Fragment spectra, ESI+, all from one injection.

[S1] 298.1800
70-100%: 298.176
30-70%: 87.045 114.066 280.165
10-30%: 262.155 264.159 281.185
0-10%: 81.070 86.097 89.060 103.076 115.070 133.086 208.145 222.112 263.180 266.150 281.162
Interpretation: By mass alone: 133.086 C6H13O3+, 103.076 C5H11O2+, 89.060 C4H9O2+, 87.045 C4H7O2+, 81.070 C6H9+. Retention 118 s.

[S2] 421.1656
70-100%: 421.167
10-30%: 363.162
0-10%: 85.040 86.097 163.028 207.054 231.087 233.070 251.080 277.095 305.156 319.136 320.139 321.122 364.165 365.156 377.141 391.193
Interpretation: By mass alone: 86.097 C5H12N+, 85.040 C3H5N2O+. Retention 120 s.

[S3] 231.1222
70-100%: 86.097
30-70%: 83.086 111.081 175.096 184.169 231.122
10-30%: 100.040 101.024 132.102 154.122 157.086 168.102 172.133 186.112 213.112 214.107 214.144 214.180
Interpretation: Precursor loses H2O to 213.112. By mass alone: 111.081 C7H11O+, 101.024 C4H5O3+, 86.097 C5H12N+, 83.086 C6H11+. Often a marker: 86.097 (leucine or isoleucine immonium); isomers are possible. Retention 126 s.

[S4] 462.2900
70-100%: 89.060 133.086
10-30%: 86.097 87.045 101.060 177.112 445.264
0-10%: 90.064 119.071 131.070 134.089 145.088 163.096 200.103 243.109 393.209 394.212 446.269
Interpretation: Tentatively OCCOCCOCCOCCOCCOCCOCCOCCOCCOCO or a related isomer (C19H40O11, [M+NH4]+). Confidence 0.50. Retention 119 s.
Peaks:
445.264 C19H41O11+ (NH3 lost)
243.109 C8H19O8+
177.112 C8H17O4+
163.096 C7H15O4+
133.086 C6H13O3+
131.070 C6H11O3+
119.071 C5H11O3+
101.060 C5H9O2+
89.060 C4H9O2+
87.045 C4H7O2+
Ranked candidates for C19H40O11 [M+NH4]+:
OCCOCCOCCOCCOCCOCCOCCOCCOCC(O)CO (in silico) (0.08)
OCCOCCOCCOCCOCCOCCOCCOCCOCCOCO (0.03)
something else (0.89)

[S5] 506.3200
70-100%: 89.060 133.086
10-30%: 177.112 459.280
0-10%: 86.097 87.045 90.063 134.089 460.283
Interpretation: Likely formula C21H44O12 ([M+NH4]+, ion C21H48NO12+). Confidence 0.86. Retention 133 s.
Peaks:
459.280 C20H43O11+ (CH5NO lost)
177.112 C8H17O4+
133.086 C6H13O3+
89.060 C4H9O2+
87.045 C4H7O2+
Ranked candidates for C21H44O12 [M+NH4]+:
OCCOCCOCCOCCOCCOCOCCOCCOCCOCCOCCO (in silico) (0.09)
OCCOCCOCC(COCCOCCO)(COCCOCCO)COCCOCCO (0.08)
OCCOCCOCCOCCOCCOCC(O)COCCOCCOCCOCCO (in silico) (0.04)
something else (0.79)

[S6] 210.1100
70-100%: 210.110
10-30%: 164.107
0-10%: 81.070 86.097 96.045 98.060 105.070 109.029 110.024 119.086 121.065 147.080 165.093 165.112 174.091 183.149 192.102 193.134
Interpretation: Composition C9H17NNaO3+; not identified further. This ion alone may not settle the call. Retention 128 s.

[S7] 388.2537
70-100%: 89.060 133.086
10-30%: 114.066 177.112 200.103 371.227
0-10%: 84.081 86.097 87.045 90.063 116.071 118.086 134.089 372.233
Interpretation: [M+NH4]+ of C16H34O9, probably Octaethylene glycol, OCCOCCOCCOCCOCCOCCOCCOCCO. Class: Organooxygen compounds. Confidence 0.85. Retention 124 s.
Peaks:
371.227 C16H35O9+ (NH3 lost)
177.112 C8H17O4+
133.086 C6H13O3+
89.060 C4H9O2+
87.045 C4H7O2+
Ranked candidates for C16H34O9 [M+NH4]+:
Octaethylene glycol, OCCOCCOCCOCCOCCOCCOCCOCCO (0.85)
something else (0.15)

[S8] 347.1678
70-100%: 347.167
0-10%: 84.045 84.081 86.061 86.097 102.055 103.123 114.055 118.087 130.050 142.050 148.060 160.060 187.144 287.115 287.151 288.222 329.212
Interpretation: By mass alone: 142.050 C6H8NO3+, 130.050 C5H8NO3+, 118.087 C5H12NO2+, 114.055 C5H8NO2+, 103.123 C5H15N2+, 102.055 C4H8NO2+, 86.097 C5H12N+, 84.081 C5H10N+, 84.045 C4H6NO+. Often a marker: 86.097 (leucine or isoleucine immonium), 84.081 (lysine or pipecolate immonium), 84.045 (glutamate or glutamine fragment); isomers are possible. Retention 128 s.

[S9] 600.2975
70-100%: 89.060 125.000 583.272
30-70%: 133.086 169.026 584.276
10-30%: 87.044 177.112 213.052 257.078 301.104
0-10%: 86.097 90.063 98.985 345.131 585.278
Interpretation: Likely formula C22H47O15P ([M+NH4]+, ion C22H51NO15P+). Class: Organic phosphoric acids and derivatives. Confidence 0.82. Retention 122 s.
Peaks:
583.272 C22H48O15P+ (NH3 lost)
301.104 C10H22O8P+
257.078 C8H18O7P+
213.052 C6H14O6P+
177.112 C8H17O4+
169.026 C4H10O5P+
133.086 C6H13O3+
125.000 C2H6O4P+
98.985 H4O4P+
89.060 C4H9O2+
87.044 C4H7O2+
Ranked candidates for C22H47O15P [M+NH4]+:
O=P(O)(O)OCCOCCOCCOCCOCCOCCOCCOCCOCCOCCOCCO (in silico) (0.20)
something else (0.80)

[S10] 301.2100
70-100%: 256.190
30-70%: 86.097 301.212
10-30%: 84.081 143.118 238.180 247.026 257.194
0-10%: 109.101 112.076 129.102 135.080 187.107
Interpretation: Ion formula probably C15H29N2O4+. Confidence 0.66. Retention 134 s.
Peaks:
301.212 precursor
256.190 C14H26NO3+ (CH3NO lost)
238.180 C14H24NO2+ (CH5NO2 lost)
187.107 C8H15N2O3+
143.118 C7H15N2O+
135.080 C9H11O+
129.102 C6H13N2O+
112.076 C6H10NO+
109.101 C8H13+
86.097 C5H12N+
84.081 C5H10N+

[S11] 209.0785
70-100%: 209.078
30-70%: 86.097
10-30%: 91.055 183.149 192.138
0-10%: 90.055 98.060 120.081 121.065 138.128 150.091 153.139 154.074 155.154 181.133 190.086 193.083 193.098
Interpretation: By mass alone: 98.060 C5H8NO+, 90.055 C3H8NO2+. Retention 122 s.

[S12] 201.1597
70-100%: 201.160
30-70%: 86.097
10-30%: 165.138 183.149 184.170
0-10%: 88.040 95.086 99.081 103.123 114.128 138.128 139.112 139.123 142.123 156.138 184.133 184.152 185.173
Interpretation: Likely formula C10H20N2O2 ([M+H]+, ion C10H21N2O2+). Confidence 0.87. Retention 121 s.
Peaks:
201.160 precursor
184.133 C10H18NO2+ (NH3 lost)
183.149 C10H19N2O+ (H2O lost)
165.138 C10H17N2+ (2 H2O lost)
156.138 C9H18NO+ (CH3NO lost)
142.123 C8H16NO+ (C2H5NO lost)
139.123 C8H15N2+ (C2H6O2 lost)
139.112 C9H15O+ (CH6N2O lost)
138.128 C9H16N+ (CH5NO2 lost)
114.128 C7H16N+ (C3H5NO2 lost)
103.123 C5H15N2+ (C5H6O2 lost)
99.081 C6H11O+
95.086 C7H11+
88.040 C3H6NO2+
86.097 C5H12N+
Ranked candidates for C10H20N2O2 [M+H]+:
CC(=O)CCC(=O)NCCCCCN (in silico) (0.13)
something else (0.87)

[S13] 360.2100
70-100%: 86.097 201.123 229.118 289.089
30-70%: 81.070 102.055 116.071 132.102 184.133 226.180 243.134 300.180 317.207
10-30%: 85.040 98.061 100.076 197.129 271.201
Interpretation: By mass alone: 116.071 C5H10NO2+, 102.055 C4H8NO2+, 100.076 C5H10NO+, 98.061 C5H8NO+, 86.097 C5H12N+, 85.040 C3H5N2O+, 81.070 C6H9+. Often a marker: 86.097 (leucine or isoleucine immonium); isomers are possible. Retention 120 s.

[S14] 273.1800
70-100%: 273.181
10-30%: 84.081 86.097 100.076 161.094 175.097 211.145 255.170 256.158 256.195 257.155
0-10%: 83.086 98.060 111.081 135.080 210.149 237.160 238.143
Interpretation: Likely formula C13H24N2O4 ([M+H]+, ion C13H25N2O4+). Confidence 0.74. Retention 119 s.
Peaks:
273.181 precursor
255.170 C13H23N2O3+ (H2O lost)
238.143 C13H20NO3+ (H2O + NH3 lost)
237.160 C13H21N2O2+ (2 H2O lost)
211.145 C11H19N2O2+ (C2H6O2 lost)
210.149 C12H20NO2+ (CH5NO2 lost)
175.097 C8H15O4+ (C5H10N2 lost)
135.080 C9H11O+
111.081 C7H11O+
100.076 C5H10NO+
98.060 C5H8NO+
86.097 C5H12N+
84.081 C5H10N+
83.086 C6H11+

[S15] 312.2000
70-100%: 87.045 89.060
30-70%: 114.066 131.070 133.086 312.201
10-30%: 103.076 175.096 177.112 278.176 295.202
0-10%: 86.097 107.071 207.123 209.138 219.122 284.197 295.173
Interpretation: Likely formula C13H26O7 ([M+NH4]+, ion C13H30NO7+). Confidence 0.77. Retention 124 s.
Peaks:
312.201 precursor
219.122 C10H19O5+ (C3H11NO2 lost)
209.138 C9H21O5+
207.123 C9H19O5+
177.112 C8H17O4+
133.086 C6H13O3+
131.070 C6H11O3+
107.071 C4H11O3+
103.076 C5H11O2+
89.060 C4H9O2+
87.045 C4H7O2+
Ranked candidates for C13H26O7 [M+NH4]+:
COCCOCCOCCOCCOCCC(=O)OC (0.29)
OCCOCCOCCOCCOCCOCC1CO1 (0.04)
COCCOCCOCCOCCOCCOCC=O (0.04)
something else (0.63)

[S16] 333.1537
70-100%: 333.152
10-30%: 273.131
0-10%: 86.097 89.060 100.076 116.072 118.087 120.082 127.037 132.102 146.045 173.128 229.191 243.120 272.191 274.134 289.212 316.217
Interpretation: By mass alone: 132.102 C6H14NO2+, 118.087 C5H12NO2+, 100.076 C5H10NO+, 89.060 C4H9O2+, 86.097 C5H12N+. Often a marker: 86.097 (leucine or isoleucine immonium); isomers are possible. Retention 127 s.

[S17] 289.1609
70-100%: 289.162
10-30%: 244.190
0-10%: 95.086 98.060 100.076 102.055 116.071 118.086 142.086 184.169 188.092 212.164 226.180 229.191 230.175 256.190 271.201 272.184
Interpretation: By mass alone: 95.086 C7H11+. Retention 122 s.

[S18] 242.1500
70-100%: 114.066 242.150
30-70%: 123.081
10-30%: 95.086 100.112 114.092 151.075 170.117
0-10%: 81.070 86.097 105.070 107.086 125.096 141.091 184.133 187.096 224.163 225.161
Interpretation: Formula candidates: C11H20N3O3+ (89% of fragment height). If right, neutral C11H19N3O3, [M+H]+. Assuming C11H20N3O3+: peaks explained: 184.133 C10H18NO2+, 170.117 C9H16NO2+, 151.075 C9H11O2+, 141.091 C8H13O2+, 125.096 C8H13O+, 123.081 C8H11O+, 114.092 C6H12NO+, 114.066 C4H8N3O+, 107.086 C8H11+, 105.070 C8H9+, 100.112 C6H14N+, 95.086 C7H11+, 86.097 C5H12N+, 81.070 C6H9+. Retention 123 s.

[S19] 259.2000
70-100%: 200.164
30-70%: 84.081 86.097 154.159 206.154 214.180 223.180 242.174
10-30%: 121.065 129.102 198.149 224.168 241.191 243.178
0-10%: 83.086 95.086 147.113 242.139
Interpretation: Precursor loses NH3 to 242.174, H2O to 241.191, 2 H2O to 223.180, CH3NO to 214.180. By mass alone: 154.159 C10H20N+, 147.113 C6H15N2O2+, 95.086 C7H11+. Retention 131 s.

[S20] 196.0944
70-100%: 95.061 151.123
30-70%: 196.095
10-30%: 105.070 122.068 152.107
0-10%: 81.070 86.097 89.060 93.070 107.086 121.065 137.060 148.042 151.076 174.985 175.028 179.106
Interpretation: Composition C8H15NNaO3+; not identified further. This ion alone may not settle the call. Much of the strong signal is not assigned to this ion. Retention 123 s.

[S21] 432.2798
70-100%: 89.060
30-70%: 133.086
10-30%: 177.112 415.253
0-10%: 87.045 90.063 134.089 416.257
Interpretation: [M+NH4]+ of C18H38O10, probably Nonaethylene glycol, OCCOCCOCCOCCOCCOCCOCCOCCOCCO. Class: Organooxygen compounds. Confidence 0.88. Retention 124 s.
Peaks:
415.253 C18H39O10+ (NH3 lost)
177.112 C8H17O4+
133.086 C6H13O3+
89.060 C4H9O2+
87.045 C4H7O2+
Ranked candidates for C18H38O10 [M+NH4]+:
Nonaethylene glycol, OCCOCCOCCOCCOCCOCCOCCOCCOCCO (0.88)
something else (0.12)

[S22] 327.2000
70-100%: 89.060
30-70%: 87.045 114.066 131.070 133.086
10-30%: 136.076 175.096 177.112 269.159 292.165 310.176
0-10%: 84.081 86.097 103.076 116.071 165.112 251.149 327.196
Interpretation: [M+H]+ of C14H30O8; best candidate, uncertain: heptaethylene glycol, OCCOCCOCCOCCOCCOCCOCCO. Confidence 0.58. Retention 125 s.
Peaks:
269.159 C11H25O7+ (C3H6O lost)
251.149 C11H23O6+ (C3H8O2 lost)
177.112 C8H17O4+
175.096 C8H15O4+
165.112 C7H17O4+
133.086 C6H13O3+
131.070 C6H11O3+
103.076 C5H11O2+
89.060 C4H9O2+
87.045 C4H7O2+
Ranked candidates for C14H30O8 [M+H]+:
heptaethylene glycol, OCCOCCOCCOCCOCCOCCOCCO (0.58)
something else (0.42)

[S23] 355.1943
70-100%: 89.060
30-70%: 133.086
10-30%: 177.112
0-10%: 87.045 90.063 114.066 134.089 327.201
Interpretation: Ion formula probably C15H31O9+. This ion alone may not settle the call. Confidence 0.50. Retention 126 s.
Peaks:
327.201 C14H31O8+ (CO lost)
177.112 C8H17O4+
133.086 C6H13O3+
89.060 C4H9O2+
87.045 C4H7O2+

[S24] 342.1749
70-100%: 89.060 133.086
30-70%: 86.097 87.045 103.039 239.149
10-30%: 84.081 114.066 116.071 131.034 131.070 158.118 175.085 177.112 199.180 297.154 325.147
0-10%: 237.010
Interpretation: Composition C13H28NO9+; not identified further. A better scan would help confirm this. Confidence 0.94. Retention 120 s.
Peaks:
297.154 C12H25O8+ (CH3NO lost)
239.149 C10H23O6+
177.112 C8H17O4+
158.118 C8H16NO2+
133.086 C6H13O3+
131.070 C6H11O3+
131.034 C5H7O4+
103.039 C4H7O3+
89.060 C4H9O2+
87.045 C4H7O2+

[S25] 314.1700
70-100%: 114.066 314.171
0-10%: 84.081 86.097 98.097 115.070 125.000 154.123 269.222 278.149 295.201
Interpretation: Formula candidates: C14H24N3O5+ (72% of fragment height). If right, neutral C14H23N3O5, [M+H]+. Assuming C14H24N3O5+: fragment formulas: 278.149 C14H20N3O3+, 154.123 C9H16NO+, 114.066 C4H8N3O+, 98.097 C6H12N+, 86.097 C5H12N+, 84.081 C5H10N+. Retention 128 s.

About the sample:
Organism: Homo sapiens
Mass spectrometer: Q Exactive
Preparation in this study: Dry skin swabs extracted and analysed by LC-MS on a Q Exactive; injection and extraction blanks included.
Material: skin swab, left hip (dry swab)
Clinical group: post rupture
Time: 18 days since placement
Study: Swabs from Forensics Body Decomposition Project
